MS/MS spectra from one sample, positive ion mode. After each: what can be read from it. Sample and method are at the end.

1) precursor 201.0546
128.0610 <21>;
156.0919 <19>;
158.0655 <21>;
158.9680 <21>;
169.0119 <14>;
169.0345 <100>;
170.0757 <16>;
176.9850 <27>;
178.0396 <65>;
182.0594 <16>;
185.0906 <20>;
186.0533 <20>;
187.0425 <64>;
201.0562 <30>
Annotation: Best ion formula, uncertain: C12H9O3+. Possibly formed in the source. Much of the strong signal is not assigned to this ion. Retention 275 s.

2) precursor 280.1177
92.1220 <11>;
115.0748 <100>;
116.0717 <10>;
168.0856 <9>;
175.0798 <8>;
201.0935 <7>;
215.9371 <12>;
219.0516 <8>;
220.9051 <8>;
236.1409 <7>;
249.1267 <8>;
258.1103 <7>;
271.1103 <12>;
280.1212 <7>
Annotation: [M+H]+ of C14H17NO5; best candidate, uncertain: oxolan-2-ylmethyl 2-(2-carbamoylphenoxy)acetate, NC(=O)c1ccccc1OCC(=O)OCC1CCCO1. Retention 277 s.
Structure candidates for C14H17NO5 [M+H]+, most likely first: oxolan-2-ylmethyl 2-(2-carbamoylphenoxy)acetate, NC(=O)c1ccccc1OCC(=O)OCC1CCCO1, p=0.60; something else, p=0.40
Peak formulas, by exact mass: 115.0748: C6H11O2+; 116.0717: C5H10NO2+

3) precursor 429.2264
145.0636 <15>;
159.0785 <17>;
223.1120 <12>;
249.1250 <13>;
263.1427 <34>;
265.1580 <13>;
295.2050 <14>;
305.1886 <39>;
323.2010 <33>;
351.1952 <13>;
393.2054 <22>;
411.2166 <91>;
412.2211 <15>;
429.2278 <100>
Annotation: Likely formula C25H32O6 ([M+H]+, ion C25H33O6+). Retention 279 s.
Peak formulas, by exact mass: 145.0636: C10H9O+; 223.1120: C16H15O+; 249.1250: C18H17O+; 263.1427: C19H19O+; 265.1580: C19H21O+; 295.2050: C21H27O+; 305.1886: C22H25O+; 323.2010: C22H27O2+; 351.1952: C23H27O3+; 393.2054: C25H29O4+; 411.2166: C25H31O5+; 429.2278: precursor

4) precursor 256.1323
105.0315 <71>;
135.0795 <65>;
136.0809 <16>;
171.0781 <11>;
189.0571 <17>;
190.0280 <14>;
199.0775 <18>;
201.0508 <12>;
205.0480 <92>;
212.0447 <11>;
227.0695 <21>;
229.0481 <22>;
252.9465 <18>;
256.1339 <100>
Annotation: Best ion formula, uncertain: C16H18NO2+. Much of the strong signal is not assigned to this ion. Retention 281 s.

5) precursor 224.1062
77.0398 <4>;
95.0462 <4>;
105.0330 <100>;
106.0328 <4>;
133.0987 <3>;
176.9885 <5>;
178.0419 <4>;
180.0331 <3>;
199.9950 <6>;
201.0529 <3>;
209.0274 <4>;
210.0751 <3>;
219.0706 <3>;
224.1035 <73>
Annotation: Formula candidates: C15H14NO+ 0.73. The first would be C15H13NO as [M+H]+. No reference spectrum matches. Retention 282 s.

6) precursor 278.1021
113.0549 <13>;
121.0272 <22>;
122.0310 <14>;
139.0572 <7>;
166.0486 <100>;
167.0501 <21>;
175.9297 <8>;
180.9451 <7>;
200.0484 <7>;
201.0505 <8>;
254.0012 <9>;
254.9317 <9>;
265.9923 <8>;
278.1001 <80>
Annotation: Best ion formula, uncertain: C14H16NO5+. A better scan would help confirm this. Retention 282 s.
Peak formulas, by exact mass: 121.0272: C7H5O2+; 166.0486: C8H8NO3+; 278.1001: precursor

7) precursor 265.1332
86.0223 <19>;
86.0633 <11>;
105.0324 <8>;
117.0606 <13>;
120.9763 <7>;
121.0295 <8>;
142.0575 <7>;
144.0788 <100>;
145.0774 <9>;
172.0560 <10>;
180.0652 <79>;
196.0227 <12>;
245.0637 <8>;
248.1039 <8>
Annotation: Best ion formula, uncertain: C17H17N2O+. Much of the strong signal is not assigned to this ion. Retention 282 s.

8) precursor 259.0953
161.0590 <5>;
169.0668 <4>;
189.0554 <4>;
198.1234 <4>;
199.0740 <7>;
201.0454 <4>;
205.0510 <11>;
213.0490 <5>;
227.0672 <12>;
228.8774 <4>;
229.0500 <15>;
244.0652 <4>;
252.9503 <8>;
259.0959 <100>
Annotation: Best ion formula, uncertain: C15H15O4+. Retention 283 s.

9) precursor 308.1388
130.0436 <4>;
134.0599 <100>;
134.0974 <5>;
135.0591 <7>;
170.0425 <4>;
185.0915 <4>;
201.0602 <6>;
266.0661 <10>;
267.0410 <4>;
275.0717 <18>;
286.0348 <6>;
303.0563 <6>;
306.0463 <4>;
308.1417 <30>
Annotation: [M+H]+ of C18H17N3O2; best candidate, uncertain: Anitrazafen, COc1ccc(-c2nnc(C)nc2-c2ccc(OC)cc2)cc1. Retention 283 s.
Structure candidates for C18H17N3O2 [M+H]+, most likely first: Anitrazafen, COc1ccc(-c2nnc(C)nc2-c2ccc(OC)cc2)cc1, p=0.61; something else, p=0.39
Peak formulas, by exact mass: 134.0599: C8H8NO+; 134.0974: C9H12N+; 308.1417: precursor

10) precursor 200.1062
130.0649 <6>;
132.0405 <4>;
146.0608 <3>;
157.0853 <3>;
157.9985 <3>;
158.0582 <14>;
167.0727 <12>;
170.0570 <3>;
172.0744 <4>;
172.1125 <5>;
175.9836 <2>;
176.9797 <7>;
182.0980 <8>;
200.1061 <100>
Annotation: The ion is C13H14NO+. A better scan would help confirm this. Retention 284 s.

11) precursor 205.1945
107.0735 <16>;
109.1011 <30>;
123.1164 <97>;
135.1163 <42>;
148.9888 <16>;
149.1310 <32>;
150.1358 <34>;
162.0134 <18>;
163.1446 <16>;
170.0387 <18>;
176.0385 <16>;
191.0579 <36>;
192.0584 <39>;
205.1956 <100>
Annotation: The ion is C15H25+. Retention 285 s.

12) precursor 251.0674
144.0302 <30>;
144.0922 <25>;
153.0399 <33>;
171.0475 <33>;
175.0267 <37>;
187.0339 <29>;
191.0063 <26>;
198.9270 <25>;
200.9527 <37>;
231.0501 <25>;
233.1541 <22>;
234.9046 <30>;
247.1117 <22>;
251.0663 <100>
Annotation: The ion is C14H12NaO3+. This ion alone may not settle the call. Much of the strong signal is not assigned to this ion. Retention 285 s.

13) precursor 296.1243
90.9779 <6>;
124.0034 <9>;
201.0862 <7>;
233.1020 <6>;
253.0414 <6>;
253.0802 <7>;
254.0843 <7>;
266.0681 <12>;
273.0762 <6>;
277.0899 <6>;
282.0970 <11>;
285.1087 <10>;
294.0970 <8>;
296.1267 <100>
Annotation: Best ion formula, uncertain: C16H19NNaO3+. A better scan would help confirm this. Retention 285 s.

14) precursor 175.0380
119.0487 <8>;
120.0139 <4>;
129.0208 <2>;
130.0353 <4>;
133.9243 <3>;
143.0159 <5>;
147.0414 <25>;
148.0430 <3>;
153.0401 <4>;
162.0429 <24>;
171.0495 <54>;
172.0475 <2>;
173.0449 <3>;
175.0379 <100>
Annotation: The ion is C10H7O3+. A better scan would help confirm this. Retention 286 s.

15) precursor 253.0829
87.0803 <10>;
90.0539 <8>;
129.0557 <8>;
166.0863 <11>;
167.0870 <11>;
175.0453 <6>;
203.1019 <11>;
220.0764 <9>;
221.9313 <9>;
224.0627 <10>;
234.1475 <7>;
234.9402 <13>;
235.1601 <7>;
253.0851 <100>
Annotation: Best ion formula, uncertain: C14H14NaO3+. This ion alone may not settle the call. Retention 288 s.

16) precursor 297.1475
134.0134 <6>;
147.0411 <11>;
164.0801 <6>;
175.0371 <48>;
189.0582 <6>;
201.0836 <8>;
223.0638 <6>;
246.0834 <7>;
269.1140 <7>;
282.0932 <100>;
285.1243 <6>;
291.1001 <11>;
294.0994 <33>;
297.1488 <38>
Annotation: Best ion formula, uncertain: C19H21O3+. A better scan would help confirm this. Much of the strong signal is not assigned to this ion. Retention 290 s.

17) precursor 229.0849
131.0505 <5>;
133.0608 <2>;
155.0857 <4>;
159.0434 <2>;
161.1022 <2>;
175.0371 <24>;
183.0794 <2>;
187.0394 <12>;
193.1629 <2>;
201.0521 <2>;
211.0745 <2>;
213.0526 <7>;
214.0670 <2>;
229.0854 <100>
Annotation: Likely formula C14H12O3 ([M+H]+, ion C14H13O3+). Retention 293 s.

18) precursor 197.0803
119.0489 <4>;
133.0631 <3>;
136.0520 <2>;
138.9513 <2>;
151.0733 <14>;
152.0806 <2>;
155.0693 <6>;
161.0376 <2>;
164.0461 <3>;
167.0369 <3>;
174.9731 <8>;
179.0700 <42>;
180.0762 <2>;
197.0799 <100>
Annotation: Likely formula C10H12O4 ([M+H]+, ion C10H13O4+). A better scan would help confirm this. Retention 294 s.
Structure candidates for C10H12O4 [M+H]+, most likely first: Xanthoxylin, COc1cc(O)c(C(C)=O)c(OC)c1, p=0.29; 6-[(E)-3-hydroxyprop-1-enyl]-4-methoxy-5-methylpyran-2-one, COc1cc(=O)oc(C=CCO)c1C, p=0.05; something else, p=0.66
Peak formulas, by exact mass: 119.0489: C8H7O+; 155.0693: C8H11O3+; 179.0700: C10H11O3+; 197.0799: precursor

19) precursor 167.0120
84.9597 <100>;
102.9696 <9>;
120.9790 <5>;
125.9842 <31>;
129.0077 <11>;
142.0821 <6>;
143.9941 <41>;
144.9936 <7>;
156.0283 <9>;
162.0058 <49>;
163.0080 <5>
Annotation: Reads as inorganic or metal-containing ion. Retention 296 s.

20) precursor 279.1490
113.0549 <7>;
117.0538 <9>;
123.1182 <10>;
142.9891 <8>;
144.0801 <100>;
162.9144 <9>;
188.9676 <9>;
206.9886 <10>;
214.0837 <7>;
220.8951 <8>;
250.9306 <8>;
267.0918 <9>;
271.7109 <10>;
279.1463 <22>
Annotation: Best ion formula, uncertain: C18H19N2O+. Retention 298 s.
Structure candidates for C18H18N2O [M+H]+, most likely first: N-[2-(1H-indol-3-yl)ethyl]-2-phenylacetamide, O=C(Cc1ccccc1)NCCc1c[nH]c2ccccc12, p=0.15; something else, p=0.85
Peak formulas, by exact mass: 144.0801: C10H10N+; 279.1463: precursor

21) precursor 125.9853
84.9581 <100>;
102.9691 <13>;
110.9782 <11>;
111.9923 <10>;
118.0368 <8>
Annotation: Probably not a sample metabolite as such: calcium adduct ion, CaC3H4NO2+. Retention 299 s.

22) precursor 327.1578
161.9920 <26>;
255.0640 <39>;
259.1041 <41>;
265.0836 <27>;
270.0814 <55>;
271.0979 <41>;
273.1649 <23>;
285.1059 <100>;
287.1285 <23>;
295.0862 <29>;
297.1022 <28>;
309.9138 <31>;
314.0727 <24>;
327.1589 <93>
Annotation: Best ion formula, uncertain: C20H23O4+. A better scan would help confirm this. Much of the strong signal is not assigned to this ion. Retention 305 s.

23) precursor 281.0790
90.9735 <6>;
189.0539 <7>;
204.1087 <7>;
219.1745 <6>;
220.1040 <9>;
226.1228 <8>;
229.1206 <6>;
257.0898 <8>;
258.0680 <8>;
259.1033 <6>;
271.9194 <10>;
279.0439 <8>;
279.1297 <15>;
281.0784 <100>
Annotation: The ion is C15H14NaO4+. This ion alone may not settle the call. Retention 305 s.

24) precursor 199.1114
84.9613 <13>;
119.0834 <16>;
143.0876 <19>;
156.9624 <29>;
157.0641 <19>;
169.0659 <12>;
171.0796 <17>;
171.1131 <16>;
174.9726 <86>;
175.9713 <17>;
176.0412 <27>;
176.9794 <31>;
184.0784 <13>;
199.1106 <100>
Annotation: Best ion formula, uncertain: C14H15O+. A better scan would help confirm this. Much of the strong signal is not assigned to this ion. Retention 306 s.

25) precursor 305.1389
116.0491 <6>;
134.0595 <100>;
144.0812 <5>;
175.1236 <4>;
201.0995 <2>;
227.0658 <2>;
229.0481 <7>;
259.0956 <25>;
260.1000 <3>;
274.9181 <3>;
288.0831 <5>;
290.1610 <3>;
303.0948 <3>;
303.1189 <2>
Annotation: Best ion formula, uncertain: C17H21O5+. Much of the strong signal is not assigned to this ion. Retention 312 s.

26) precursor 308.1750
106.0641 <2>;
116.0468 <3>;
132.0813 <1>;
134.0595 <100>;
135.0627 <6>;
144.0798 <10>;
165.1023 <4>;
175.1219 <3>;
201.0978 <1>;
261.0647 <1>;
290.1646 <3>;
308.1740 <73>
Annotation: Likely Evodiamide, CNc1ccccc1C(=O)N(C)CCc1c[nH]c2ccccc12 (C19H21N3O, [M+H]+). Retention 314 s.
Structure candidates for C19H21N3O [M+H]+, most likely first: Evodiamide, CNc1ccccc1C(=O)N(C)CCc1c[nH]c2ccccc12, p=0.74; something else, p=0.26
Peak formulas, by exact mass: 134.0595: C8H8NO+; 144.0798: C10H10N+; 308.1740: precursor

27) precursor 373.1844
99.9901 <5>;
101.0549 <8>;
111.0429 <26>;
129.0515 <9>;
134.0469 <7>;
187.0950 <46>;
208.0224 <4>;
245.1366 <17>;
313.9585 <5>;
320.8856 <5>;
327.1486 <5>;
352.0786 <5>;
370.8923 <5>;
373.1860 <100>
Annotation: The ion is C18H29O8+. A better scan would help confirm this. Retention 315 s.
Peak formulas, by exact mass: 111.0429: C6H7O2+; 187.0950: C9H15O4+; 245.1366: C12H21O5+; 373.1860: precursor

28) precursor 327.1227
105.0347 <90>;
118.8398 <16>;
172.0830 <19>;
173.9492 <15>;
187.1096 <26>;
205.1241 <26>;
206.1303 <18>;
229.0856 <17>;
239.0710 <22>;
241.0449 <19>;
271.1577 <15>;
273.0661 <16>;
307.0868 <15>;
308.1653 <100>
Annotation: Best ion formula, uncertain: C19H19O5+. Retention 319 s.

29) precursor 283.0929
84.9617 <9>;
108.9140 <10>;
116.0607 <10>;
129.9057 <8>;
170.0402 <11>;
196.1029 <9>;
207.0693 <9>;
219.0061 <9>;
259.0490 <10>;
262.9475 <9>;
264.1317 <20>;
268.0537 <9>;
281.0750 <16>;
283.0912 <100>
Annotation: The ion is C15H16NaO4+. This ion alone may not settle the call. Retention 320 s.

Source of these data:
Species: Citrus sinensis
Instrument: maXis 4G
Preparation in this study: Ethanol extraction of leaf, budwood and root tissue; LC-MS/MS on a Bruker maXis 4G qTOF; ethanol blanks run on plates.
Strain: Hamlin scion
Health: Survivor
Setting: orchard grove
Material: Roots
Extract: ethanol
Disease rating: 1.5
Genotype: rootstock Swingle
Study: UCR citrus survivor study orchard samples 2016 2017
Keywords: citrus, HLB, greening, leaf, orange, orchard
